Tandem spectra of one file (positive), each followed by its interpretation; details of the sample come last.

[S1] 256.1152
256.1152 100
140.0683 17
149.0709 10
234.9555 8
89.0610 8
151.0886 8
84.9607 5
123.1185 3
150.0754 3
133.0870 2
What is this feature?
Ion formula C10H19NNaO5+; adduct and structure open. A better scan would help confirm this. Elutes at 1.0 min.

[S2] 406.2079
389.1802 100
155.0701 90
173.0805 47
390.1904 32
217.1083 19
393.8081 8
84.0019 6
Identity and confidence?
Tentatively 1,4,7,14,17-pentaoxacyclotricosane-8,13,18,23-tetrone, O=C1CCCCC(=O)OCCOC(=O)CCCCC(=O)OCCOCCO1 or a related isomer (C18H28O9, [M+NH4]+). Class: Carboxylic acids and derivatives. Estimated probability 0.52. Elutes at 1.0 min.
Ranked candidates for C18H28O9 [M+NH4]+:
1,4,7,14,17-pentaoxacyclotricosane-8,13,18,23-tetrone, O=C1CCCCC(=O)OCCOC(=O)CCCCC(=O)OCCOCCO1, p=0.38
something else, p=0.62
Peaks:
m/z 390.1904 C18H30O9+•
m/z 389.1802 C18H29O9+ (NH3 lost)
m/z 217.1083 C10H17O5+
m/z 173.0805 C8H13O4+

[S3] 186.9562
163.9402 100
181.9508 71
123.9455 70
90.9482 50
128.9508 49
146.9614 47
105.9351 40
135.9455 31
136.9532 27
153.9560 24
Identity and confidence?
Reads as inorganic or metal-containing ion. Estimated probability 0.80. Elutes at 1.0 min.

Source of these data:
Organism: Homo sapiens
Instrument: Q Exactive
Preparation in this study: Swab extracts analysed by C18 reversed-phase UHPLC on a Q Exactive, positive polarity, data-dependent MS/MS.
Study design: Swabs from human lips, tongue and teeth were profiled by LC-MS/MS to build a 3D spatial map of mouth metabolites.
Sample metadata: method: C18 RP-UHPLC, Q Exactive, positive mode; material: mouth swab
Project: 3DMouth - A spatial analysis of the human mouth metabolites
Keywords: Human, Swab, Mouth, Teeth
